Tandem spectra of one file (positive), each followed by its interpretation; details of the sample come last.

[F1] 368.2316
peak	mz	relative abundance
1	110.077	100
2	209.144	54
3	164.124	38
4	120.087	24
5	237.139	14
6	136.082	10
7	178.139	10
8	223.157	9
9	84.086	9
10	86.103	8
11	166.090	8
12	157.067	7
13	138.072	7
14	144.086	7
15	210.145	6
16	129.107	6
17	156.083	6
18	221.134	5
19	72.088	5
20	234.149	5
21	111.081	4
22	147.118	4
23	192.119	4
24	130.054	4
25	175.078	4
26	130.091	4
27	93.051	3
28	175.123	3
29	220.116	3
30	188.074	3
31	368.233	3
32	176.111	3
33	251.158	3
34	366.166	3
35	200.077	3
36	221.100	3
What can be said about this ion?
Ion formula C17H30N5O4+; adduct and structure open. Some main peaks are unassigned, so the spectrum may be mixed. RT = 2.5 min

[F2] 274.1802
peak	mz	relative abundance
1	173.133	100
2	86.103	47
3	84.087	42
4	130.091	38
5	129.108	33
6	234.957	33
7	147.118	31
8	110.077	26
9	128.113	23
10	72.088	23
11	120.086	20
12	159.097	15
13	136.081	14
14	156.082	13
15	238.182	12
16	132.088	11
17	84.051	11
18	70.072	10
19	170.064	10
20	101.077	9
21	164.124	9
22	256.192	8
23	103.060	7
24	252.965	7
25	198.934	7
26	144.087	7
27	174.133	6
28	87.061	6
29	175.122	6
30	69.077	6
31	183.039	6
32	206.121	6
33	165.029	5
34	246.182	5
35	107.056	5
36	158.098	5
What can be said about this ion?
Fragments with one fitting formula: 156.082 C11H10N+, 147.118 C11H15+. RT = 2.7 min

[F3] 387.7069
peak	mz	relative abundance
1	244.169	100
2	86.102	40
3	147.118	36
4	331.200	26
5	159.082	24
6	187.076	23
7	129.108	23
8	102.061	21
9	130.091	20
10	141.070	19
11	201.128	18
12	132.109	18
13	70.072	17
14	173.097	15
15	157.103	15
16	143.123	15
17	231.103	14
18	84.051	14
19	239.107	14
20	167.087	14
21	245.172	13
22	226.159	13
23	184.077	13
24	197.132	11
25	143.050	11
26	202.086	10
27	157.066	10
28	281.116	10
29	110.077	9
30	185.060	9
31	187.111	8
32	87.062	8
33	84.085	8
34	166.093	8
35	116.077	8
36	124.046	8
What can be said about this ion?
Fragments with one fitting formula: 147.118 C11H15+. RT = 2.7 min

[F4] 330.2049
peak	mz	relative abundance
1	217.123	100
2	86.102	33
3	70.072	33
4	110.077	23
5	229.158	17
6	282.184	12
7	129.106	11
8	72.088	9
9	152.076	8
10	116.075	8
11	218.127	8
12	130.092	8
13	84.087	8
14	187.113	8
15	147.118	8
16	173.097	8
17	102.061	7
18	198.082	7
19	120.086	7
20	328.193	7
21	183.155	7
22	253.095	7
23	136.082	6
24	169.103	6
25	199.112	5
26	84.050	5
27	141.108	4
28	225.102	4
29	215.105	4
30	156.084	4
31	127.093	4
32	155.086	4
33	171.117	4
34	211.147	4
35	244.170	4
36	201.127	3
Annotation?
Likely formula C15H27N3O5 ([M+H]+, ion C15H28N3O5+). RT = 2.7 min.
Peak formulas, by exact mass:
- 282.184 C14H24N3O3+ (loss of CH4O2)
- 217.123 C14H17O2+
- 215.105 C9H15N2O4+
- 199.112 C14H15O+
- 187.113 C13H15O+
- 173.097 C12H13O+
- 169.103 C13H13+
- 147.118 C11H15+
Possible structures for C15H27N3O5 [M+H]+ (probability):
- Ile-Pro-Thr, CCC(C)C(N)C(=O)N1CCCC1C(=O)NC(C(=O)O)C(C)O: 0.06
- Ile-Thr-Pro, CCC(C)C(N)C(=O)NC(C(=O)N1CCCC1C(=O)O)C(C)O: 0.04
- Leu-Pro-Thr, CC(C)CC(N)C(=O)N1CCCC1C(=O)NC(C(=O)O)C(C)O: 0.04
- not listed: 0.86

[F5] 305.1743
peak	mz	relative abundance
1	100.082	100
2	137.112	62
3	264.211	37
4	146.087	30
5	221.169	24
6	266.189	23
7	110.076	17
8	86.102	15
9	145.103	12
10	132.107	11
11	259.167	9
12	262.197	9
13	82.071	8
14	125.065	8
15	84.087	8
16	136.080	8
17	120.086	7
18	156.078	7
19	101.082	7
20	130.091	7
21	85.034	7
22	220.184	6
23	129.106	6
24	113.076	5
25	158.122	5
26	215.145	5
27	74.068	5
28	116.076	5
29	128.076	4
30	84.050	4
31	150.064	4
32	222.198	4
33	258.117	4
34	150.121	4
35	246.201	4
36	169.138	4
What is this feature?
Tentative composition C13H25N2O6+. This scan alone may not settle the call. Some main peaks are unassigned, so the spectrum may be mixed. RT = 2.6 min

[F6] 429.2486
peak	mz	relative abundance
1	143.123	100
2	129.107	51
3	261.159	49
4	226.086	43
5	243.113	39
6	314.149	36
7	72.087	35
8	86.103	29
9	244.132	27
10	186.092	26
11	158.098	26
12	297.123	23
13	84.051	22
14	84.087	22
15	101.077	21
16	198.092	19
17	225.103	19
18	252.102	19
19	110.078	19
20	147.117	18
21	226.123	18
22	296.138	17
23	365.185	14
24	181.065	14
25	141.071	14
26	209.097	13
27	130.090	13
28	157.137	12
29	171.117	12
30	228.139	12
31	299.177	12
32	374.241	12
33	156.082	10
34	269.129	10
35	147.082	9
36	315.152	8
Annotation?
Fragments with one fitting formula: 158.098 C11H12N+, 156.082 C11H10N+, 141.071 C11H9+. RT = 2.7 min

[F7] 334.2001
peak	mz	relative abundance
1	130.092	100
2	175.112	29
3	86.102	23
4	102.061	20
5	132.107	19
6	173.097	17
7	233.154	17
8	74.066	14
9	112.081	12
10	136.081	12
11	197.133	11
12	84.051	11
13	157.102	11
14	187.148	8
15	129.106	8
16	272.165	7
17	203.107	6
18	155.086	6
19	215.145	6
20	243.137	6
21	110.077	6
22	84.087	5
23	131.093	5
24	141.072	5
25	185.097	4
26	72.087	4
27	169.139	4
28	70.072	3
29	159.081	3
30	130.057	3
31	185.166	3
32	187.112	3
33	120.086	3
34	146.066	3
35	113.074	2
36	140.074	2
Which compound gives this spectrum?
Fragments with one fitting formula: 157.102 C12H13+, 155.086 C12H11+. RT = 2.6 min

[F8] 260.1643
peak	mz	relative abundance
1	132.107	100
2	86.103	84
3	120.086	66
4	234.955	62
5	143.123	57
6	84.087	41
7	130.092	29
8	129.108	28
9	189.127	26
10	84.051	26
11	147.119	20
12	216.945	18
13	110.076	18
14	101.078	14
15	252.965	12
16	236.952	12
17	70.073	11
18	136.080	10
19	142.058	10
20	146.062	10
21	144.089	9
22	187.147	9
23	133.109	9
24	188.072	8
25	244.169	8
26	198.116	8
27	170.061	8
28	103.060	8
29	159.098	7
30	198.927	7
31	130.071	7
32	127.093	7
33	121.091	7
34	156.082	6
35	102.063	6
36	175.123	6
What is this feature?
Tentative composition C11H22N3O4+. This scan alone may not settle the call. Some main peaks are unassigned, so the spectrum may be mixed. RT = 2.4 min

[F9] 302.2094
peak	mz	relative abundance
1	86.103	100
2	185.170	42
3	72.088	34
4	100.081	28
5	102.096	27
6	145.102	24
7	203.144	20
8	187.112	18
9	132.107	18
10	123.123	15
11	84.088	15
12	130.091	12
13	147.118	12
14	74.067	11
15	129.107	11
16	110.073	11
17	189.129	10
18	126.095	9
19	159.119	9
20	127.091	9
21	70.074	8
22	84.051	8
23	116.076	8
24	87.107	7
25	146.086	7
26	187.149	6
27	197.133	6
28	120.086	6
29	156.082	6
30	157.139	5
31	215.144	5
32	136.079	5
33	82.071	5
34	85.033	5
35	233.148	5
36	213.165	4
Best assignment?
Fragments with one fitting formula: 147.118 C11H15+, 145.102 C11H13+. RT = 2.5 min

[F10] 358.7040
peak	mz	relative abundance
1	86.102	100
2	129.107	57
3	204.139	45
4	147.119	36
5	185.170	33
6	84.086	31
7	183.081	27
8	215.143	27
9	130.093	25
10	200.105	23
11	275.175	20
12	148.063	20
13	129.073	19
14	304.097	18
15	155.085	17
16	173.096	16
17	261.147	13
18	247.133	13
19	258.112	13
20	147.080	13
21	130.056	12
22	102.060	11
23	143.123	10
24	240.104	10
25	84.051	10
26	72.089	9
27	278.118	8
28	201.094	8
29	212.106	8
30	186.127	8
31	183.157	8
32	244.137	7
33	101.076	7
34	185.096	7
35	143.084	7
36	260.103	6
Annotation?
Fragments with one fitting formula: 147.119 C11H15+. RT = 2.4 min

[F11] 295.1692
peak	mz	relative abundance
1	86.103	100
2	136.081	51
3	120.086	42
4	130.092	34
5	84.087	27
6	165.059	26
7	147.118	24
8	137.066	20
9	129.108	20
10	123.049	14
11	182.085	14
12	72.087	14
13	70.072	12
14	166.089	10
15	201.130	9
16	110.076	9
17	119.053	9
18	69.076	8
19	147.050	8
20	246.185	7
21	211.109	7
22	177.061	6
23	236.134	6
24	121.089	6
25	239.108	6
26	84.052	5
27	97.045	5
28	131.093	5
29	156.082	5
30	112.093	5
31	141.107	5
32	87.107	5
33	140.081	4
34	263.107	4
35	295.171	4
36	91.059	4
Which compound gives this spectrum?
Tentative composition C15H23N2O4+. This scan alone may not settle the call. Some main peaks are unassigned, so the spectrum may be mixed. RT = 2.6 min

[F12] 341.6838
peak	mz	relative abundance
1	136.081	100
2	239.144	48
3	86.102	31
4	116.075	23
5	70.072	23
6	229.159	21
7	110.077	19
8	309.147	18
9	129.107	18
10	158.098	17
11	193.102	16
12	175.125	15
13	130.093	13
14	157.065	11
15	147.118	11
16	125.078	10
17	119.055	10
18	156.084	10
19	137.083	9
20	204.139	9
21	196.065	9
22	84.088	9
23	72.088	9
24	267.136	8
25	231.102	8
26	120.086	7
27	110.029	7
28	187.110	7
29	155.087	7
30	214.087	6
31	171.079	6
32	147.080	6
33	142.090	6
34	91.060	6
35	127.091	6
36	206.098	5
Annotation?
Unassigned. RT = 2.6 min

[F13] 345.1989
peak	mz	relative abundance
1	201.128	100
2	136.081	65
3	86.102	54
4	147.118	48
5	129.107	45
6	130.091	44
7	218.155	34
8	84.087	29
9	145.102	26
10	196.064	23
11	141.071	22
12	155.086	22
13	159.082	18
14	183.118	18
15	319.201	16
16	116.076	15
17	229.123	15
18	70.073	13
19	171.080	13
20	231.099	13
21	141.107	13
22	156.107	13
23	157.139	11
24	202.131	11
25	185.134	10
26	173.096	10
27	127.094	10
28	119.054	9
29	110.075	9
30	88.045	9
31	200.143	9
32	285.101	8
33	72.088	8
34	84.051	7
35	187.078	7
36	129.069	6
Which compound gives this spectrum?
Fragments with one fitting formula: 155.086 C12H11+, 147.118 C11H15+, 145.102 C11H13+, 141.071 C11H9+. RT = 2.5 min

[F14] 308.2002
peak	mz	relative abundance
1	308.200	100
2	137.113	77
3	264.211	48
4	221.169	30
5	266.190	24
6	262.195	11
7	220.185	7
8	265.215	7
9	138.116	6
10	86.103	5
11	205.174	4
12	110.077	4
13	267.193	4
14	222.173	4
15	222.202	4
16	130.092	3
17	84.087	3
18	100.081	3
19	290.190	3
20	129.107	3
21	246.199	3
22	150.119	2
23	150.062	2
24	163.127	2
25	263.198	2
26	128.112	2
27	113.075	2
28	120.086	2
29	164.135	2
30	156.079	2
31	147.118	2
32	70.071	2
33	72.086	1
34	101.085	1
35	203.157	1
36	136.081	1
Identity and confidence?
Tentative composition C16H26N3O3+. This scan alone may not settle the call. RT = 2.6 min

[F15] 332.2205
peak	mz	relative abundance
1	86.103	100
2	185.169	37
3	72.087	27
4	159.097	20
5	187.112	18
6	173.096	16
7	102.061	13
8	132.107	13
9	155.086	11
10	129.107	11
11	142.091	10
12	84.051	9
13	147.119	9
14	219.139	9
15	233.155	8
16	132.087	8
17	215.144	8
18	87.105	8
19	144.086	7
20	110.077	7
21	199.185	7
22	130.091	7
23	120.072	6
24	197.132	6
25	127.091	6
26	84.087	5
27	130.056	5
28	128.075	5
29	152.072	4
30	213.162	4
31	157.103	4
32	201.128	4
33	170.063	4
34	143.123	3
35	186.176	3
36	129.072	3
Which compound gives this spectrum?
Tentative composition C15H30N3O5+. Some main peaks are unassigned, so the spectrum may be mixed. RT = 2.5 min

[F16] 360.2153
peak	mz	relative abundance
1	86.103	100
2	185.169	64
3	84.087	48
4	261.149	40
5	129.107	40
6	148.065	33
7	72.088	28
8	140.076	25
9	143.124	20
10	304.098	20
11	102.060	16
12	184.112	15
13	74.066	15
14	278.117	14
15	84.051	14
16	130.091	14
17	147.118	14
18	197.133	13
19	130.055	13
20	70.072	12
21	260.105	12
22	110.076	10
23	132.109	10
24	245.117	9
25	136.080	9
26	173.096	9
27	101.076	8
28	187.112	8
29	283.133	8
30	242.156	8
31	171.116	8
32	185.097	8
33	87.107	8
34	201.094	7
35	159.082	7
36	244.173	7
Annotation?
Tentative composition C16H30N3O6+. This scan alone may not settle the call. Some main peaks are unassigned, so the spectrum may be mixed. RT = 2.5 min

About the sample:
Sample origin: Mus musculus
MS platform: impact
Health: Chagas disease (infected)
Method: LC-MS C18 positive ESI, maXis Impact
Treatment: Trypanosoma cruzi infection (CL+Luc)
Material: feces
Time: day 28 post-infection
Latitude and longitude as deposited: 32.84 N, 117.26 W
Extract: 50% methanol
Infection phase: post
Keywords: Chagas, fecal, Trypanosoma cruzi
